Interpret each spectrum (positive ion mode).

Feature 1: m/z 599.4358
57.034 | 0.042 C3H5O+
59.050 | 1.000 C3H7O+
71.086 | 0.054 C5H11+
81.070 | 0.048 C6H9+
85.102 | 0.037
89.060 | 0.097 C4H9O2+
90.977 | 0.108
95.086 | 0.046 C7H11+
101.060 | 0.205 C5H9O2+
109.101 | 0.031
117.091 | 0.185 C6H13O2+
133.086 | 0.032
139.016 | 0.043
207.175 | 0.032
289.115 | 0.099
307.125 | 0.134
315.130 | 0.152 C11H23O10+
317.144 | 0.311 C11H25O10+
335.156 | 0.161
364.778 | 0.032
453.678 | 0.049
Interpretation: Tentatively PPG (10), CC(O)COC(C)COC(C)COC(C)COC(C)COC(C)COC(C)COC(C)COC(C)COC(C)CO (C30H62O11, [M+H]+). Likely class: Organooxygen compounds. Retention time: 59.0 min.
Chance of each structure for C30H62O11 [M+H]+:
PPG (10), CC(O)COC(C)COC(C)COC(C)COC(C)COC(C)COC(C)COC(C)COC(C)COC(C)CO (0.60)
CC(O)COC(C)COC(C)COC(C)COC(C)COCC(C)OCC(C)OCC(C)OCC(C)OCC(C)O (0.03)
something else (0.37)

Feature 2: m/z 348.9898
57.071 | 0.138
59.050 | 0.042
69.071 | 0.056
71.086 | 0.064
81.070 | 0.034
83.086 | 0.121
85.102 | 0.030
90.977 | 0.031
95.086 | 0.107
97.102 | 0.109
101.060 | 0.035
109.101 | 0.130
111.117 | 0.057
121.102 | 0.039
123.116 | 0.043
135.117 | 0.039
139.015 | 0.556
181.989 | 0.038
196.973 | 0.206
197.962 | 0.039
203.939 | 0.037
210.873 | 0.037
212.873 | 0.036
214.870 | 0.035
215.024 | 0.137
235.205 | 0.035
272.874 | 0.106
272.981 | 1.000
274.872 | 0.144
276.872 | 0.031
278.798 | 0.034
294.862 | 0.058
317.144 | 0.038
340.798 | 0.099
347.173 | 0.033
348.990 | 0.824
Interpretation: Ion formula C9H18Cl3NaO4P+; adduct and structure open. Retention time: 59.1 min.

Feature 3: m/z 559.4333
57.034 | 0.035 C3H5O+
57.070 | 0.028 C4H9+
59.050 | 0.585 C3H7O+
60.053 | 0.027
71.086 | 0.062 C5H11+
83.086 | 0.030 C6H11+
89.060 | 0.021
90.977 | 0.019
95.086 | 0.026 C7H11+
104.107 | 0.023
117.091 | 0.138 C6H13O2+
184.073 | 0.019
284.715 | 0.018
311.259 | 0.075 C19H35O3+
333.238 | 0.026
360.786 | 0.022
362.782 | 0.028
364.779 | 0.028
405.033 | 0.027
459.258 | 0.021
559.432 | 1.000 precursor
Interpretation: Best ion formula, uncertain: C33H60NaO5+. Retention time: 59.1 min.

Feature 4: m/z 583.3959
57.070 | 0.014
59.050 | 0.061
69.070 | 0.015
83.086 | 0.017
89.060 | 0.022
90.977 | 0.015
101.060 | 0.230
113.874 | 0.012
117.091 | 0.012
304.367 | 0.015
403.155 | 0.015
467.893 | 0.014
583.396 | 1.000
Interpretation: Ranked ion formulas (unconfirmed): C29H60O9P+ (70% of fragment height); C34H56NaO6+ (70% of fragment height); C31H55N2O8+ (70% of fragment height). Top candidate: [M+H]+ of C29H59O9P. Assuming C29H60O9P+: fragment formulas: 117.091 C6H13O2+, 101.060 C5H9O2+, 89.060 C4H9O2+, 83.086 C6H11+, 69.070 C5H9+, 59.050 C3H7O+, 57.070 C4H9+. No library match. Retention time: 59.1 min.

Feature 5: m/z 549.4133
55.055 | 0.150 C4H7+
57.071 | 0.567 C4H9+
62.916 | 0.104
67.055 | 0.233 C5H7+
69.070 | 0.396 C5H9+
71.086 | 0.231 C5H11+
81.071 | 0.588 C6H9+
83.086 | 0.219 C6H11+
85.102 | 0.230 C6H13+
90.977 | 0.527
95.086 | 0.602 C7H11+
97.102 | 0.213 C7H13+
104.107 | 0.155
107.050 | 0.171 C7H7O+
109.102 | 0.174 C8H13+
111.117 | 0.171 C8H15+
127.113 | 0.159 C8H15O+
135.117 | 0.148 C10H15+
155.143 | 0.447 C10H19O+
174.798 | 0.106
184.073 | 0.238 C9H12O4+•
222.934 | 0.816
238.932 | 0.142
239.095 | 0.115
252.101 | 0.120
256.941 | 0.245
276.870 | 0.122
311.260 | 0.165 C19H35O3+
340.800 | 0.182
355.285 | 1.000 C21H39O4+
366.778 | 0.154
377.266 | 0.412 C21H38NaO4+
383.316 | 0.519 C23H43O4+
455.120 | 0.618
457.134 | 0.246
475.149 | 0.214
Interpretation: Best ion formula, uncertain: C31H58NaO6+. Retention time: 59.1 min.

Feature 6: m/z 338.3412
57.071 | 0.379 C4H9+
59.050 | 0.388 C3H7O+
60.081 | 0.376 C3H10N+
69.071 | 0.574 C5H9+
71.086 | 0.295 C5H11+
81.071 | 0.409 C6H9+
83.086 | 0.583 C6H11+
85.102 | 0.096 C6H13+
93.070 | 0.114 C7H9+
95.086 | 0.575 C7H11+
97.065 | 0.115 C6H9O+
97.102 | 0.572 C7H13+
101.060 | 0.301
107.086 | 0.120 C8H11+
109.102 | 0.332 C8H13+
111.117 | 0.216 C8H15+
114.092 | 0.103 C6H12NO+
121.101 | 0.217 C9H13+
123.117 | 0.118 C9H15+
125.096 | 0.220 C8H13O+
135.117 | 0.401 C10H15+
142.939 | 0.136
149.132 | 0.141 C11H17+
217.083 | 0.102
239.220 | 0.098
256.879 | 0.784
258.877 | 0.093
270.877 | 0.671
277.194 | 0.279
282.859 | 0.292
298.858 | 0.253
300.868 | 1.000
301.869 | 0.224
303.305 | 0.119 C22H39+ (H2O + NH3 lost)
306.241 | 0.219
338.342 | 0.317 precursor
Interpretation: Ion formula C22H44NO+; adduct and structure open. Retention time: 59.1 min.

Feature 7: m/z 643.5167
59.050 | 0.058 C3H7O+
67.055 | 0.052 C5H7+
69.071 | 0.041 C5H9+
81.070 | 0.099 C6H9+
83.086 | 0.042 C6H11+
95.086 | 0.086 C7H11+
97.101 | 0.037
109.101 | 0.051 C8H13+
126.032 | 0.039
256.263 | 0.034
262.253 | 0.535 C18H32N+
280.263 | 0.193 C18H34NO+
312.166 | 0.047
500.483 | 1.000 C34H62NO+
501.486 | 0.145
518.493 | 0.255 C34H64NO2+
519.499 | 0.037
Interpretation: Tentatively CCCCCCCCCC=CCCC=CC(O)C(COP(=O)(O)CCN)NC(=O)CCCCCCCCCCCCCCC or a related isomer (C36H71N2O5P, [M+H]+). Likely class: Sphingolipids. Retention time: 59.1 min.
Chance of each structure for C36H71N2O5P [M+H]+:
CCCCCCCCCC=CCCC=CC(O)C(COP(=O)(O)CCN)NC(=O)CCCCCCCCCCCCCCC (0.28)
something else (0.72)

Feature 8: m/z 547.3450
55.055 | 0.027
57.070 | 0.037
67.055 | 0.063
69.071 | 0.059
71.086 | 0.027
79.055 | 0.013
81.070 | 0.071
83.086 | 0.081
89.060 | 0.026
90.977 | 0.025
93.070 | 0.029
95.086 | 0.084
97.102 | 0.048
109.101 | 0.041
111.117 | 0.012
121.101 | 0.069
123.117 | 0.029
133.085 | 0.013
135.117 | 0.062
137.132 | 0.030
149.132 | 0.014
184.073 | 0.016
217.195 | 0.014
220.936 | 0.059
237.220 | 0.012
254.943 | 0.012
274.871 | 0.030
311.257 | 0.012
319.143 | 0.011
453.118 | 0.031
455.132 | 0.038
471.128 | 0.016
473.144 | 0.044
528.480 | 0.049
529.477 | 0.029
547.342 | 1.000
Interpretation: By mass alone: 149.132 C11H17+, 137.132 C10H17+, 135.117 C10H15+, 123.117 C9H15+, 121.101 C9H13+, 111.117 C8H15+, 109.101 C8H13+, 97.102 C7H13+, 95.086 C7H11+, 93.070 C7H9+, 89.060 C4H9O2+, 83.086 C6H11+, 81.070 C6H9+, 79.055 C6H7+, 71.086 C5H11+, 69.071 C5H9+, 67.055 C5H7+, 57.070 C4H9+, 55.055 C4H7+. Formula: undetermined. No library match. Retention time: 59.1 min.

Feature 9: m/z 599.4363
57.071 | 0.040 C4H9+
59.050 | 1.000 C3H7O+
66.962 | 0.274
80.949 | 0.040
81.070 | 0.066 C6H9+
89.060 | 0.070 C4H9O2+
90.977 | 0.132
95.086 | 0.103 C7H11+
97.101 | 0.059 C7H13+
99.081 | 0.033
101.060 | 0.269 C5H9O2+
109.101 | 0.036
117.091 | 0.137 C6H13O2+
139.015 | 0.038
165.129 | 0.031
217.196 | 0.038
235.205 | 0.046
248.237 | 0.042
262.253 | 0.030
289.114 | 0.145 C9H21O10+
299.729 | 0.035
307.125 | 0.075
307.255 | 0.035
315.128 | 0.258 C11H23O10+
317.110 | 0.045
317.145 | 0.479 C11H25O10+
335.156 | 0.294
453.671 | 0.052
487.680 | 0.035
499.407 | 0.031
599.439 | 0.035 precursor
Interpretation: Tentatively PPG (10), CC(O)COC(C)COC(C)COC(C)COC(C)COC(C)COC(C)COC(C)COC(C)COC(C)CO (C30H62O11, [M+H]+). Likely class: Organooxygen compounds. Retention time: 59.1 min.
Chance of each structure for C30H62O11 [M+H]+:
PPG (10), CC(O)COC(C)COC(C)COC(C)COC(C)COC(C)COC(C)COC(C)COC(C)COC(C)CO (0.59)
CC(O)COC(C)COC(C)COC(C)COC(C)COCC(C)OCC(C)OCC(C)OCC(C)OCC(C)O (0.03)
something else (0.38)

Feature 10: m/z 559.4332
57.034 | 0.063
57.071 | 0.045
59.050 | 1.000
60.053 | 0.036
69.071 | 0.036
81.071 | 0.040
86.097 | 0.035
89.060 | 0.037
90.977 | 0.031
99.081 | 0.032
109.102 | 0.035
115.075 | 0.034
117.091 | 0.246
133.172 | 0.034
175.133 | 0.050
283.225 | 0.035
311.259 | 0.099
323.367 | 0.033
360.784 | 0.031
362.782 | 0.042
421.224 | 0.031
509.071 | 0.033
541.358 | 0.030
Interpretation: By mass alone: 117.091 C6H13O2+, 59.050 C3H7O+, 57.034 C3H5O+. Ranked ion formulas (unconfirmed): C35H59O5+ (70% of fragment height); C33H60NaO5+ (74% of fragment height). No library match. Retention time: 59.2 min.

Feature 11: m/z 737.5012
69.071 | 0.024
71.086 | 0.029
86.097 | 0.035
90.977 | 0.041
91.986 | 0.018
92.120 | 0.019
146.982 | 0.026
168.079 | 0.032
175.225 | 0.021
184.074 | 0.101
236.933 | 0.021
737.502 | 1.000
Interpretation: By mass alone: 86.097 C5H12N+, 71.086 C5H11+, 69.071 C5H9+. Formula: undetermined. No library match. Retention time: 59.2 min.

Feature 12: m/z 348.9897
55.055 | 0.031
57.071 | 0.101 C4H9+
59.050 | 0.037
69.071 | 0.152 C5H9+
71.086 | 0.065 C5H11+
81.071 | 0.060 C6H9+
83.086 | 0.061 C6H11+
93.070 | 0.031
95.086 | 0.138 C7H11+
97.102 | 0.070 C7H13+
107.086 | 0.033
109.102 | 0.060 C8H13+
121.101 | 0.036
123.117 | 0.035
137.133 | 0.034
139.015 | 0.466
181.988 | 0.033
196.974 | 0.228 C3H8ClNaO4P+
203.940 | 0.035
210.874 | 0.033
212.871 | 0.046
214.869 | 0.038
215.023 | 0.128
221.951 | 0.063
253.803 | 0.034
272.875 | 0.134
272.982 | 1.000 C6H13Cl2NaO4P+ (C3H5Cl lost)
274.871 | 0.067
294.862 | 0.106
317.144 | 0.047
340.800 | 0.053
345.158 | 0.047
347.171 | 0.039
348.990 | 0.716 precursor
Interpretation: Likely Tris(1-chloro-2-propyl)phosphate, CC(CCl)OP(=O)(OC(C)CCl)OC(C)CCl or a close isomer (C9H18Cl3O4P, [M+Na]+). Likely class: Organic phosphoric acids and derivatives. Retention time: 59.2 min.
Chance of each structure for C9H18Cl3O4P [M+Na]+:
Tris(1-chloro-2-propyl)phosphate, CC(CCl)OP(=O)(OC(C)CCl)OC(C)CCl (0.30)
Tris(3-chloropropyl) phosphate, O=P(OCCCCl)(OCCCCl)OCCCCl (0.05)
bis(1-chloropropan-2-yl) 2-chloropropyl phosphate, CC(Cl)COP(=O)(OC(C)CCl)OC(C)CCl (0.04)
Tris(2-chloropropyl) phosphate, CC(Cl)COP(=O)(OCC(C)Cl)OCC(C)Cl (0.03)
something else (0.58)

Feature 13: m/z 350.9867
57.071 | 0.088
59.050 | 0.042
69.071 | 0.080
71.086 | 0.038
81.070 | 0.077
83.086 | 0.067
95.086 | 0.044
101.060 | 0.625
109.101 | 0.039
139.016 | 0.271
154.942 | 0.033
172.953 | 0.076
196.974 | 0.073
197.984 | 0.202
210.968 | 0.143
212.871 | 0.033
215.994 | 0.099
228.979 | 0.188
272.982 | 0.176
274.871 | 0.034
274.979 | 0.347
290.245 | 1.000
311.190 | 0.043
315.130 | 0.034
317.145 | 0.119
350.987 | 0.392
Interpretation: Best ion formula, uncertain: C9H18Cl3NaO4P+. What was isolated is the M+2 isotope of that ion. Retention time: 59.2 min.

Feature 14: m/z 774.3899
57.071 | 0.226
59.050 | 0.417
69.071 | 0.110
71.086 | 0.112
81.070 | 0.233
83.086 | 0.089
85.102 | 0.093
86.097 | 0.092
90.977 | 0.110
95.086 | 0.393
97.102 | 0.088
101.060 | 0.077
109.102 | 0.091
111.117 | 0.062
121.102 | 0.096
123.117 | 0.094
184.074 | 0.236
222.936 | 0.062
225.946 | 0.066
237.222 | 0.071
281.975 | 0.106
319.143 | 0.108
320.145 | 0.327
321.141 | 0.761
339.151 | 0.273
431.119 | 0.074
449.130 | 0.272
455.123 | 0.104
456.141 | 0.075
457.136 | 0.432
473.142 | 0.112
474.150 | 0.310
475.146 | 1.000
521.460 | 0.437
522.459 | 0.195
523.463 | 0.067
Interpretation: By mass alone: 123.117 C9H15+, 121.102 C9H13+, 111.117 C8H15+, 109.102 C8H13+, 101.060 C5H9O2+, 97.102 C7H13+, 95.086 C7H11+, 86.097 C5H12N+, 85.102 C6H13+, 83.086 C6H11+, 81.070 C6H9+, 71.086 C5H11+, 69.071 C5H9+. Formula: undetermined. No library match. Retention time: 59.2 min.

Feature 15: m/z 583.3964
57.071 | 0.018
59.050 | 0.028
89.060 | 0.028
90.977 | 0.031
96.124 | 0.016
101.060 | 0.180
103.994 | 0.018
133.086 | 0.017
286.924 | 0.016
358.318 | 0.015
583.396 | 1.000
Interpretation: By mass alone: 133.086 C6H13O3+, 101.060 C5H9O2+, 89.060 C4H9O2+, 59.050 C3H7O+, 57.071 C4H9+. Formula: undetermined. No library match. Retention time: 59.2 min.

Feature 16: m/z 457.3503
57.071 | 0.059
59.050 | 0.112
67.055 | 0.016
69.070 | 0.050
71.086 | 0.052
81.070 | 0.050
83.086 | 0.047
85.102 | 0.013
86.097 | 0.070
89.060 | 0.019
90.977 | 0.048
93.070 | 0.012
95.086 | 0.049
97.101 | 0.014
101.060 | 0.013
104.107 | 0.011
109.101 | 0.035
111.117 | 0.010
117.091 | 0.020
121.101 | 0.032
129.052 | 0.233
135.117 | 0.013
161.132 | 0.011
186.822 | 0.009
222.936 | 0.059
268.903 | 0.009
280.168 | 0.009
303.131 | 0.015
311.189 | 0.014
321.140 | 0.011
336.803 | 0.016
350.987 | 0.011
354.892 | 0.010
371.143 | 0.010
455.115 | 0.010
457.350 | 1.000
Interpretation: By mass alone: 135.117 C10H15+, 121.101 C9H13+, 117.091 C6H13O2+, 109.101 C8H13+, 101.060 C5H9O2+, 97.101 C7H13+, 95.086 C7H11+, 93.070 C7H9+, 89.060 C4H9O2+, 86.097 C5H12N+, 85.102 C6H13+, 83.086 C6H11+, 81.070 C6H9+, 71.086 C5H11+, 69.070 C5H9+, 67.055 C5H7+, 59.050 C3H7O+, 57.071 C4H9+. Formula: undetermined. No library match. Retention time: 59.2 min.

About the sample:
Sample origin: Bathymodiolus azoricus
Instrument: Q Exactive
Preparation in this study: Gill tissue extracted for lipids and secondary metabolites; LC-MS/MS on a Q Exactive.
Material: gill tissue
Data set: Bathymodiolus comp
Repository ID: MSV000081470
